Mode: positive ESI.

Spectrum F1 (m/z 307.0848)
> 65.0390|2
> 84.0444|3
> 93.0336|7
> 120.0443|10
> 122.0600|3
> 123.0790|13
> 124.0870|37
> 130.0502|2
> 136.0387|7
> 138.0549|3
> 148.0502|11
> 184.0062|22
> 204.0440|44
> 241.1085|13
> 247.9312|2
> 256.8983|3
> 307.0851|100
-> [M+H]+ of C13H14N4O3S, probably Cc1cc(C)nc(NS(=O)(=O)c2ccc(NC=O)cc2)n1. Likely class: Benzene and substituted derivatives. Observed at 139 s.
Ranked candidates for C13H14N4O3S [M+H]+: Cc1cc(C)nc(NS(=O)(=O)c2ccc(NC=O)cc2)n1 73% | something else 27%

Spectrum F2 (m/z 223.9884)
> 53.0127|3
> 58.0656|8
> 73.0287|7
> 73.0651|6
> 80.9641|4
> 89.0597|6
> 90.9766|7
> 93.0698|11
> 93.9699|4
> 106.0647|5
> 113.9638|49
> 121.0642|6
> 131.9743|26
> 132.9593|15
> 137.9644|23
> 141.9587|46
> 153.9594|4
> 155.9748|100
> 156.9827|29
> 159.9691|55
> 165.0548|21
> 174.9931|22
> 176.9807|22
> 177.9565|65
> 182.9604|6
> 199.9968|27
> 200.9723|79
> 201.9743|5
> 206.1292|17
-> Reads as inorganic or metal-containing ion. Observed at 139 s.

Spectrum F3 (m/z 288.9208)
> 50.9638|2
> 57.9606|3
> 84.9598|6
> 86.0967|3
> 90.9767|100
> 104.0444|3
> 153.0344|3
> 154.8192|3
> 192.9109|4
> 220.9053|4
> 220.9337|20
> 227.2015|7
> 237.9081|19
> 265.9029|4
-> Reads as inorganic or metal-containing ion. Observed at 139 s.

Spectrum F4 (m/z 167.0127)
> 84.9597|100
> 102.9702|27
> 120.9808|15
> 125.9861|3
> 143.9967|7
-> Reads as inorganic or metal-containing ion. Observed at 139 s.

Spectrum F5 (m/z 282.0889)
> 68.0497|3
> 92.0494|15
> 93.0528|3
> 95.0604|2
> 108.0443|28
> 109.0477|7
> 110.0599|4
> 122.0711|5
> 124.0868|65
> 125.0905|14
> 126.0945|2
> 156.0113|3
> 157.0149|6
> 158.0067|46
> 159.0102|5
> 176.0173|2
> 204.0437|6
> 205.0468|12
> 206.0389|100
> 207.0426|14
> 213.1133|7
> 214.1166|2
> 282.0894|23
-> Low-mass fragments fit 124.0868 C6H10N3+, 108.0443 C6H6NO+, 92.0494 C6H6N+. Observed at 141 s.

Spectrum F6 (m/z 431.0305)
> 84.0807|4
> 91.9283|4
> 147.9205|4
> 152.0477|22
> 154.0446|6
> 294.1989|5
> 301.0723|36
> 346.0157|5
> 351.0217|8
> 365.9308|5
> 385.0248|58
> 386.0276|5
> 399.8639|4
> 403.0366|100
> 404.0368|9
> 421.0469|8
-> Candidate ion formulas, none certain: C17H16KN2O7S+ (62% of fragment height). Precursor loses CO to 403.0366, CH2O2 to 385.0248. Observed at 142 s.

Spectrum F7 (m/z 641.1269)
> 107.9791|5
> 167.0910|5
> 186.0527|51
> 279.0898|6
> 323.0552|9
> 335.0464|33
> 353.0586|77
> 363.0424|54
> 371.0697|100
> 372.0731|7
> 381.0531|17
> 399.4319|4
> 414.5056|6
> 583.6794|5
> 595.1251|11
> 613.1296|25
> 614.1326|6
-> Candidate ion formulas, none certain: C29H25N2O15+ (80% of fragment height). Observed at 143 s.

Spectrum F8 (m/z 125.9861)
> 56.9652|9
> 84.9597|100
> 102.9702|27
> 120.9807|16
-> Probably not a sample metabolite as such: calcium adduct ion, CaC3H4NO2+. Observed at 144 s.
